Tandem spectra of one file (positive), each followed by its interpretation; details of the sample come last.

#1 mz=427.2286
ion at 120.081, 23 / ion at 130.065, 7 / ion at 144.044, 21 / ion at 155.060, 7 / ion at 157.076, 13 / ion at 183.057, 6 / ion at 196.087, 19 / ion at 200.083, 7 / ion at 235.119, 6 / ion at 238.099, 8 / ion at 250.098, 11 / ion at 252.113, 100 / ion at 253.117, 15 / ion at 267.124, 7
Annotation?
Low-mass fragments fit 157.076 C10H9N2+, 130.065 C9H8N+, 120.081 C8H10N+. Often a marker: 120.081 (phenylalanine immonium); isomers are possible. RT 8.3 min.

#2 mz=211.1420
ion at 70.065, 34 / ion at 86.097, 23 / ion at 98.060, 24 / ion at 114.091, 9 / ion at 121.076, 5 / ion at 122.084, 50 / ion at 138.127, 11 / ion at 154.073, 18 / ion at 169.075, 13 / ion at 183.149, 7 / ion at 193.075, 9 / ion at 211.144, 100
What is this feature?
[M+H]+ of C11H18N2O2; probably Cyclo(proline-leucine), CC(C)CC1NC(=O)C2CCCN2C1=O or a near isomer. Estimated probability 0.87. RT 8.4 min.
Peaks:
  211.144 C11H19N2O2+ (precursor)
  183.149 C10H19N2O+ (loss of CO)
  154.073 C7H10N2O2+•
  138.127 C9H16N+ (loss of C2H3NO2)
  122.084 C7H10N2+•
  121.076 C7H9N2+ (loss of C4H10O2)
  114.091 C6H12NO+ (loss of C5H7NO)
  98.060 C5H8NO+ (loss of C6H11NO)
  86.097 C5H12N+ (loss of C6H7NO2)
  70.065 C4H8N+ (loss of C7H11NO2)
Structure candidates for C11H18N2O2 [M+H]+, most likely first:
  Cyclo(proline-leucine), CC(C)CC1NC(=O)C2CCCN2C1=O 87%
  not listed 13%

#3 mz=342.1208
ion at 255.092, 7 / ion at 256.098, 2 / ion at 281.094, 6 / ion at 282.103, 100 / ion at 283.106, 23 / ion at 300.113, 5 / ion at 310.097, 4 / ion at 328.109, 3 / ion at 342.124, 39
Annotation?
[M+H]+ of C21H15N3O2; a weak lead is COC(=O)c1cc2c([nH]c3ccccc32)c(-c2c[nH]c3ccccc23)n1 or something close to it. Estimated probability 0.51. RT 8.5 min.
Peaks:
  342.124 C21H16N3O2+ (precursor)
  300.113 C19H14N3O+ (loss of C2H2O)
  282.103 C19H12N3+ (loss of C2H4O2)
  255.092 C18H11N2+ (loss of C3H5NO2)
Structure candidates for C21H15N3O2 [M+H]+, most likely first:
  COC(=O)c1cc2c([nH]c3ccccc32)c(-c2c[nH]c3ccccc23)n1 42%
  COC(=O)c1cc2c([nH]c3ccccc32)c(-c2cc3ccccc3[nH]2)n1 17%
  not listed 41%

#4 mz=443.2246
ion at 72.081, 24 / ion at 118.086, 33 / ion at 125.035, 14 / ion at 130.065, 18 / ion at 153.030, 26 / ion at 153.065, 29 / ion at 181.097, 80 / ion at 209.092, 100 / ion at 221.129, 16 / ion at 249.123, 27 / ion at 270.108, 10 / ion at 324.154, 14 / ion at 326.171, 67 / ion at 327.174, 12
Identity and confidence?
Ion C23H31N4O5+, likely [M+H]+ of C23H30N4O5; structure open. Estimated probability 0.84. RT 8.8 min.
Peaks:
  326.171 C15H24N3O5+ (loss of C8H7N)
  324.154 C15H22N3O5+ (loss of C8H9N)
  270.108 C11H16N3O5+ (loss of C12H15N)
  249.123 C13H17N2O3+ (loss of C10H14N2O2)
  221.129 C12H17N2O2+
  209.092 C10H13N2O3+
  181.097 C9H13N2O2+
  153.065 C7H9N2O2+
  153.030 C6H5N2O3+
  130.065 C9H8N+
  125.035 C5H5N2O2+
  118.086 C5H12NO2+
  72.081 C4H10N+

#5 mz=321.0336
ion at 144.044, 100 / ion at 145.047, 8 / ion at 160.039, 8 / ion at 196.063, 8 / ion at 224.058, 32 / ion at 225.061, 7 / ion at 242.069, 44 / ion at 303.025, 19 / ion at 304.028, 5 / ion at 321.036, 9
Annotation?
Ion formula C16H10NaO6+; adduct and structure open. Another ion of the same compound would help confirm this. Much of the strong signal is not assigned to this ion. RT 8.8 min.

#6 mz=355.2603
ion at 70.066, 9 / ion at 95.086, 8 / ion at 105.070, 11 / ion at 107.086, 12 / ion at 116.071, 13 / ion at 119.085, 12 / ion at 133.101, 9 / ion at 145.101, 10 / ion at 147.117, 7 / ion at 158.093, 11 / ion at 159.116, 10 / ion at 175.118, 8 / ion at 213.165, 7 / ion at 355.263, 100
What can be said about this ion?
Low-mass fragments fit 159.116 C12H15+, 147.117 C11H15+, 145.101 C11H13+, 133.101 C10H13+, 119.085 C9H11+, 116.071 C5H10NO2+, 107.086 C8H11+, 105.070 C8H9+, 95.086 C7H11+, 70.066 C4H8N+. Often a marker: 70.066 (proline immonium); isomers are possible. RT 9.0 min.

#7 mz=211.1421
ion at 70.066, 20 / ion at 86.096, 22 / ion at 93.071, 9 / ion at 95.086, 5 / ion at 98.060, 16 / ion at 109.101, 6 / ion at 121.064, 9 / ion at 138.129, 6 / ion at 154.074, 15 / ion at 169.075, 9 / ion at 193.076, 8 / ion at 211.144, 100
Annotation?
[M+H]+ of C11H18N2O2; a weak lead is Cyclo(proline-leucine), CC(C)CC1NC(=O)C2CCCN2C1=O or something close to it. Estimated probability 0.53. RT 9.1 min.
Peaks:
  211.144 C11H19N2O2+ (precursor)
  154.074 C7H10N2O2+•
  121.064 C8H9O+ (loss of C3H10N2O)
  109.101 C8H13+ (loss of C3H6N2O2)
  98.060 C5H8NO+ (loss of C6H11NO)
  95.086 C7H11+ (loss of C4H8N2O2)
  86.096 C5H12N+ (loss of C6H7NO2)
  70.066 C4H8N+ (loss of C7H11NO2)
Structure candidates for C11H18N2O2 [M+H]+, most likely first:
  Cyclo(proline-leucine), CC(C)CC1NC(=O)C2CCCN2C1=O 49%
  CCCCC1NC(=O)C2CCCN2C1=O 5%
  not listed 46%

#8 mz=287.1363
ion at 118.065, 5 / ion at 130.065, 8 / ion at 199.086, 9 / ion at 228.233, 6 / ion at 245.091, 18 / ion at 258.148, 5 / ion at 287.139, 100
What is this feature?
Tentative composition C16H19N2O3+. Estimated probability 0.66. RT 9.1 min.
Peaks:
  287.139 C16H19N2O3+ (precursor)
  245.091 C13H13N2O3+ (loss of C3H6)
  199.086 C12H11N2O+ (loss of C4H8O2)
  130.065 C9H8N+ (loss of C7H11NO3)
  118.065 C8H8N+ (loss of C8H11NO3)

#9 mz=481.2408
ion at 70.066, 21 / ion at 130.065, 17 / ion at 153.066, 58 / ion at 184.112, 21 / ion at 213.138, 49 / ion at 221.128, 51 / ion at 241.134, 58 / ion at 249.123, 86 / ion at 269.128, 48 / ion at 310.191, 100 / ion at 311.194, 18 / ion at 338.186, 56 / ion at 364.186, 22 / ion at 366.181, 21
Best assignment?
Ion C26H33N4O5+, likely [M+H]+ of C26H32N4O5; structure open. Likely class: Carboxylic acids and derivatives. Estimated probability 0.85. RT 9.4 min.
Peaks:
  366.181 C21H24N3O3+ (loss of C5H9NO2)
  364.186 C18H26N3O5+ (loss of C8H7N)
  338.186 C20H24N3O2+ (loss of C6H9NO3)
  310.191 C19H24N3O+ (loss of C7H9NO4)
  269.128 C16H17N2O2+
  249.123 C13H17N2O3+
  241.134 C15H17N2O+
  221.128 C12H17N2O2+
  213.138 C14H17N2+
  184.112 C13H14N+
  153.066 C7H9N2O2+
  130.065 C9H8N+
  70.066 C4H8N+

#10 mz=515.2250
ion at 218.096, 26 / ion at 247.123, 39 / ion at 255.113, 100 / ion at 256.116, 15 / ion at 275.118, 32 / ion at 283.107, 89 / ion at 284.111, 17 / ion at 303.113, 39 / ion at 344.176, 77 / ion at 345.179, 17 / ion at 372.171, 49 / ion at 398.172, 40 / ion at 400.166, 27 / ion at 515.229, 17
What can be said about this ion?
Ion C29H31N4O5+, likely [M+H]+ of C29H30N4O5; structure open. Likely class: Carboxylic acids and derivatives. Estimated probability 0.87. RT 9.4 min.
Peaks:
  515.229 C29H31N4O5+ (precursor)
  400.166 C24H22N3O3+ (loss of C5H9NO2)
  398.172 C21H24N3O5+ (loss of C8H7N)
  372.171 C23H22N3O2+ (loss of C6H9NO3)
  344.176 C22H22N3O+ (loss of C7H9NO4)
  303.113 C19H15N2O2+
  283.107 C16H15N2O3+
  275.118 C18H15N2O+
  255.113 C15H15N2O2+
  247.123 C17H15N2+
  218.096 C16H12N+

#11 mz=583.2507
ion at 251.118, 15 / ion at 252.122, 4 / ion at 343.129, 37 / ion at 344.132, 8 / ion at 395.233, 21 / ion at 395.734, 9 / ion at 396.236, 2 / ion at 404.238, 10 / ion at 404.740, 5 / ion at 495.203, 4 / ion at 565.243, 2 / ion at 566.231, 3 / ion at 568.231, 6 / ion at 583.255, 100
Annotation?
Tentative composition C33H35N4O6+. Estimated probability 0.51. RT 9.5 min.
Peaks:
  583.255 C33H35N4O6+ (precursor)
  568.231 C32H32N4O6+•
  566.231 C33H32N3O6+ (loss of NH3)
  565.243 C33H33N4O5+ (loss of H2O)
  495.203 C29H27N4O4+ (loss of C4H8O2)
  404.238 C30H30N+ (loss of C3H5N3O6)
  343.129 C18H19N2O5+
  251.118 C16H15N2O+
Structure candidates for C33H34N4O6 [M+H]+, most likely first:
  C=CC1=C(C=c2[nH]c(=CC3=NC(=CC4=NC(=O)C(C)=C4CCC(=O)O)C(CCC(=O)O)=C3C)c(C=C)c2C)NC(=O)C1C 8%
  C=CC1=C(C)C(C=c2[nH]c(=Cc3[nH]c(C=C4NC(=O)C(C)=C4CCC(=O)O)c(CCC(=O)O)c3C)c(C=C)c2C)=NC1=O 6%
  C=CC1=C(C)C(=Cc2[nH]c(C=c3[nH]c(=CC4=NC(=O)C(C)=C4CCC(=O)O)c(CCC(=O)O)c3C)c(C)c2C=C)NC1=O (in silico) 3%
  not listed 83%

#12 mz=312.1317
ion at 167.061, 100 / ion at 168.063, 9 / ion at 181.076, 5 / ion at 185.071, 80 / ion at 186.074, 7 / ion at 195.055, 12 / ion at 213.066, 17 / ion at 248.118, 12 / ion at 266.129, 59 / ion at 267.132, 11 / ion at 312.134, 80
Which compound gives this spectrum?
Tentatively CC(C)C(NC(=O)c1cc2c(cn1)[nH]c1ccccc12)C(=O)O (C17H17N3O3, [M+H]+). Estimated probability 0.58. RT 9.5 min.
Peaks:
  312.134 C17H18N3O3+ (precursor)
  266.129 C16H16N3O+ (loss of CH2O2)
  248.118 C16H14N3+ (loss of CH2O2 + H2O)
  213.066 C12H9N2O2+ (loss of C5H9NO)
  195.055 C12H7N2O+ (loss of C5H11NO2)
  185.071 C11H9N2O+ (loss of C6H9NO2)
  181.076 C12H9N2+ (loss of C5H9NO3)
  167.061 C11H7N2+ (loss of C6H11NO3)
Structure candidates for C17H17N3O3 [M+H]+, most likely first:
  CC(C)C(NC(=O)c1cc2c(cn1)[nH]c1ccccc12)C(=O)O 58%
  CC(C)C(NC(=O)c1nccc2c1[nH]c1ccccc12)C(=O)O (in silico) 5%
  not listed 37%

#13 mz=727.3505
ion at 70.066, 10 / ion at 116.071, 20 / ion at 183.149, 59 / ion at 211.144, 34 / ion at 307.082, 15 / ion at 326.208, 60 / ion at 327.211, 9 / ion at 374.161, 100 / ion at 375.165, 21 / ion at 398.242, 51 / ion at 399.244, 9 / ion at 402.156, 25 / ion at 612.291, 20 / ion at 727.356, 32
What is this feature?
Low-mass fragments fit 116.071 C5H10NO2+, 70.066 C4H8N+. RT 9.6 min.

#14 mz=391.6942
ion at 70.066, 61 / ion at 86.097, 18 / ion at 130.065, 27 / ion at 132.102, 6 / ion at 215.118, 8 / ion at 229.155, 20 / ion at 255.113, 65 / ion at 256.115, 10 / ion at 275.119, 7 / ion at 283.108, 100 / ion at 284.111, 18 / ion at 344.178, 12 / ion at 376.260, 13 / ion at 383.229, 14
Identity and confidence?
Low-mass fragments fit 132.102 C6H14NO2+, 130.065 C9H8N+, 86.097 C5H12N+, 70.066 C4H8N+. Often a marker: 130.065 (indole methylene), 86.097 (leucine or isoleucine immonium), 70.066 (proline immonium); isomers are possible. RT 9.7 min.

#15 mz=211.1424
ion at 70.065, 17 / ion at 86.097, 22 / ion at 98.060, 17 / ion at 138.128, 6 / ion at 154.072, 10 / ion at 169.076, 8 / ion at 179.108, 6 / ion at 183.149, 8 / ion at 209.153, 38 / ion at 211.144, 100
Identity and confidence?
Ion formula C11H19N2O2+; adduct and structure open. Estimated probability 1.00. RT 10.1 min.
Peaks:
  211.144 C11H19N2O2+ (precursor)
  183.149 C10H19N2O+ (loss of CO)
  138.128 C9H16N+ (loss of C2H3NO2)
  98.060 C5H8NO+ (loss of C6H11NO)
  86.097 C5H12N+ (loss of C6H7NO2)
  70.065 C4H8N+ (loss of C7H11NO2)

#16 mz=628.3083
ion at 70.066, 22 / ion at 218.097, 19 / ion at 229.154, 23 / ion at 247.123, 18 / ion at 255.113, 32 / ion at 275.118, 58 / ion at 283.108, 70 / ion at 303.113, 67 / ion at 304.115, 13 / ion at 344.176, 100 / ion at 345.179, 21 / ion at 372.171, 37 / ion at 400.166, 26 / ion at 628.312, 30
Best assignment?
Tentative composition C35H42N5O6+. Estimated probability 0.69. RT 10.3 min.
Peaks:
  628.312 C35H42N5O6+ (precursor)
  400.166 C24H22N3O3+
  372.171 C23H22N3O2+
  344.176 C22H22N3O+
  303.113 C19H15N2O2+
  283.108 C16H15N2O3+
  275.118 C18H15N2O+
  255.113 C15H15N2O2+
  247.123 C17H15N2+
  229.154 C11H21N2O3+
  218.097 C16H12N+
  70.066 C4H8N+

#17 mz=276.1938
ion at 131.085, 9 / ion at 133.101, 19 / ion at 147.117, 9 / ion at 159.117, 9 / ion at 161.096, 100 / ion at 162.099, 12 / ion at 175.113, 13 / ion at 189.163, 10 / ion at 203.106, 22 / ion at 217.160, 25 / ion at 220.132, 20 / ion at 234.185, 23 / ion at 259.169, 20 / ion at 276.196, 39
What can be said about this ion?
Ion C17H26NO2+, likely [M+H]+ of C17H25NO2; structure open. Estimated probability 0.72. RT 10.4 min.
Peaks:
  276.196 C17H26NO2+ (precursor)
  259.169 C17H23O2+ (loss of NH3)
  234.185 C15H24NO+ (loss of C2H2O)
  220.132 C13H18NO2+ (loss of C4H8)
  203.106 C13H15O2+ (loss of C4H11N)
  189.163 C14H21+ (loss of C3H5NO2)
  175.113 C12H15O+ (loss of C5H11NO)
  161.096 C11H13O+ (loss of C6H13NO)
  159.117 C12H15+ (loss of C5H11NO2)
  147.117 C11H15+ (loss of C6H11NO2)
  133.101 C10H13+ (loss of C7H13NO2)
  131.085 C10H11+ (loss of C7H15NO2)

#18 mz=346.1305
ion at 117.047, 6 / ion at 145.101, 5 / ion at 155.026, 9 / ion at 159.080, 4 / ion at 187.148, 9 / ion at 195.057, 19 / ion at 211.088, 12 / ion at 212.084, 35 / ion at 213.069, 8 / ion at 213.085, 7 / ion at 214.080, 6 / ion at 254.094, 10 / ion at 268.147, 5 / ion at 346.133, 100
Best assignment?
Likely calcium adduct ion: CaC14H27N2O3Cl+. Estimated probability 0.55. RT 10.4 min.

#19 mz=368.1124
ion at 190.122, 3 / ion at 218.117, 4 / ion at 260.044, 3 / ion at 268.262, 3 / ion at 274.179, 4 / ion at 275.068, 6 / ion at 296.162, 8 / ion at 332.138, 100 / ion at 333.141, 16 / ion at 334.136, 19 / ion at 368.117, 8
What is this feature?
Losses from the precursor: HCl to 332.138. Formula candidates: C20H19ClN3O2+ 0.40. RT 10.4 min.

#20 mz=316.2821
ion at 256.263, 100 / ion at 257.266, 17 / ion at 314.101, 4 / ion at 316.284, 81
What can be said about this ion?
Ion C18H38NO3+, likely [M+H]+ of C18H37NO3; structure open. Estimated probability 0.77. RT 10.4 min.
Peaks:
  316.284 C18H38NO3+ (precursor)
  256.263 C16H34NO+ (loss of C2H4O2)

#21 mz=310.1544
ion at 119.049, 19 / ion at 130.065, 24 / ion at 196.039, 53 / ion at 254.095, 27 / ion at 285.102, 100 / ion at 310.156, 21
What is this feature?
Tentative composition C18H25KNO+. Another ion of the same compound would help confirm this. Much of the strong signal is not assigned to this ion. RT 10.5 min.

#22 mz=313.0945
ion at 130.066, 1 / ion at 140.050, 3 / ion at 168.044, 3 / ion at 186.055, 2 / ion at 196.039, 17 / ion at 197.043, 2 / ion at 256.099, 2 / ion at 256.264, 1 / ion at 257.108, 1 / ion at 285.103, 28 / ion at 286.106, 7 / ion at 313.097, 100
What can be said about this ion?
Ion C20H13N2O2+, likely [M+H]+ of C20H12N2O2; structure open. Estimated probability 0.85. RT 10.5 min.
Peaks:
  313.097 C20H13N2O2+ (precursor)
  285.103 C19H13N2O+ (loss of CO)
  257.108 C18H13N2+ (loss of C2O2)
  186.055 C11H8NO2+ (loss of C9H5N)
  168.044 C11H6NO+ (loss of C9H7NO)
  140.050 C10H6N+ (loss of C10H7NO2)
Structure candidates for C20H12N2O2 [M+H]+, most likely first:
  3,4-bis(1H-indol-3-yl)cyclobut-3-ene-1,2-dione, O=c1c(-c2c[nH]c3ccccc23)c(-c2c[nH]c3ccccc23)c1=O 19%
  1-(1H-indol-3-yl)-9H-carbazole-3,4-dione, O=C1C=C(c2c[nH]c3ccccc23)c2[nH]c3ccccc3c2C1=O 10%
  Quinacridone, O=c1c2ccccc2[nH]c2cc3c(=O)c4ccccc4[nH]c3cc12 9%
  not listed 62%

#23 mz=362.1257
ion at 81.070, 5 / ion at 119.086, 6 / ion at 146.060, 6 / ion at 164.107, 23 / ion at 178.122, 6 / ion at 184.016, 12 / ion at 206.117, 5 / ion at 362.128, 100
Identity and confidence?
Low-mass fragments fit 164.107 C10H14NO+, 119.086 C9H11+, 81.070 C6H9+. RT 10.8 min.

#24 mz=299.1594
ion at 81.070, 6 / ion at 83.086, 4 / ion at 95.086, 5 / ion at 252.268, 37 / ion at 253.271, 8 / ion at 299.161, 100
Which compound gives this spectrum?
Low-mass fragments fit 95.086 C7H11+, 83.086 C6H11+, 81.070 C6H9+. RT 11.2 min.

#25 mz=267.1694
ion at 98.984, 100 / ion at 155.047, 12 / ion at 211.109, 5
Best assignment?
Tributyl phosphate, CCCCOP(=O)(OCCCC)OCCCC; C12H27O4P, [M+H]+. No standard was run. Likely class: Organic phosphoric acids and derivatives. Estimated probability 0.92. RT 11.4 min.
Peaks:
  211.109 C8H20O4P+ (*OP(=O)(OCCCC)OCCCC)
  155.047 C4H12O4P+ (loss of C8H16)
  98.984 H4O4P+ (loss of C12H24)
Structure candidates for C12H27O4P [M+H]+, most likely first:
  Tributyl phosphate, CCCCOP(=O)(OCCCC)OCCCC 92%
  not listed 8%

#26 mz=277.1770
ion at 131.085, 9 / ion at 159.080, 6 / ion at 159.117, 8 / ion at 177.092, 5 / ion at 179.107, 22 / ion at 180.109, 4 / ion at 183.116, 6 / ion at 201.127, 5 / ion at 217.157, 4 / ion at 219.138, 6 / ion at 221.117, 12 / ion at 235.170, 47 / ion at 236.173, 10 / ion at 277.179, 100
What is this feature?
Ion C17H25O3+, likely [M+H]+ of C17H24O3; structure open. Estimated probability 0.86. RT 12.0 min.
Peaks:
  277.179 C17H25O3+ (precursor)
  235.170 C15H23O2+ (loss of C2H2O)
  221.117 C13H17O3+ (loss of C4H8)
  219.138 C14H19O2+ (loss of C3H6O)
  217.157 C15H21O+ (loss of C2H4O2)
  201.127 C14H17O+ (loss of C3H8O2)
  183.116 C14H15+ (loss of C3H10O3)
  179.107 C11H15O2+ (loss of C6H10O)
  177.092 C11H13O2+ (loss of C6H12O)
  159.117 C12H15+ (loss of C5H10O3)
  159.080 C11H11O+ (loss of C6H14O2)
  131.085 C10H11+ (loss of C7H14O3)
Structure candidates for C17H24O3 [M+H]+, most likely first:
  (2,6-ditert-butyl-4-formylphenyl) acetate, CC(=O)Oc1c(C(C)(C)C)cc(C=O)cc1C(C)(C)C 11%
  not listed 89%

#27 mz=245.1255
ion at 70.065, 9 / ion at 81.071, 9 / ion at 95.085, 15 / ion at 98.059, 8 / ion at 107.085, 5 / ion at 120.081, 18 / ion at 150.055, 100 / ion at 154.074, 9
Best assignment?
Ion C14H17N2O2+, likely [M+H]+ of C14H16N2O2; structure open. Estimated probability 0.70. RT 13.0 min.
Peaks:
  150.055 C8H8NO2+ (loss of C6H9N)
  120.081 C8H10N+ (loss of C6H7NO2)
  107.085 C8H11+ (loss of C6H6N2O2)
  98.059 C5H8NO+ (loss of C9H9NO)
  95.085 C7H11+ (loss of C7H6N2O2)
  81.071 C6H9+ (loss of C8H8N2O2)
  70.065 C4H8N+ (loss of C10H9NO2)
Structure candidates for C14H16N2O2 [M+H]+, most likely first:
  cyclo(L-Phe-D-Pro), O=C1NC(Cc2ccccc2)C(=O)N2CCCC12 10%
  not listed 90%

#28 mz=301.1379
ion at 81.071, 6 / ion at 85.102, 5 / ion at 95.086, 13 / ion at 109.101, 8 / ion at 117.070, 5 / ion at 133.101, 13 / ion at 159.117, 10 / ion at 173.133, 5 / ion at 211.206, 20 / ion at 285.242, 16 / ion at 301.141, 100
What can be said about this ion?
Tentative composition C16H22NaO4+. Estimated probability 0.84. RT 13.0 min.
Peaks:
  301.141 C16H22NaO4+ (precursor)
  173.133 C13H17+ (loss of C3H5NaO4)
  159.117 C12H15+ (loss of C4H7NaO4)
  133.101 C10H13+ (loss of C6H9NaO4)
  117.070 C9H9+ (loss of C7H13NaO4)
  109.101 C8H13+ (loss of C8H9NaO4)
  95.086 C7H11+
  85.102 C6H13+
  81.071 C6H9+
Structure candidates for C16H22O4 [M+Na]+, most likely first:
  Dibutyl phthalate, CCCCOC(=O)c1ccccc1C(=O)OCCCC 18%
  not listed 82%

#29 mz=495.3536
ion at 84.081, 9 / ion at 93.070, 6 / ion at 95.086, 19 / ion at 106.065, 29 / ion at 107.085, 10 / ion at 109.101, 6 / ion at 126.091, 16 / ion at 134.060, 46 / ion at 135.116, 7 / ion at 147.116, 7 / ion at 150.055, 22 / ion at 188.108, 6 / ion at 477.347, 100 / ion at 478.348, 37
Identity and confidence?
Tentative composition C31H47N2O3+. Another ion of the same compound would help confirm this. Estimated probability 0.55. RT 13.0 min.
Peaks:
  477.347 C31H45N2O2+ (loss of H2O)
  150.055 C8H8NO2+
  147.116 C11H15+
  135.116 C10H15+
  134.060 C8H8NO+
  126.091 C7H12NO+
  109.101 C8H13+
  107.085 C8H11+
  106.065 C7H8N+
  95.086 C7H11+
  93.070 C7H9+
  84.081 C5H10N+

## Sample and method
Organism or sample type: Burkholderia
MS platform: impact
Extract: ethyl acetate
Medium: LB
Time: 48 h
Title: Burkholderia trimethoprim LB
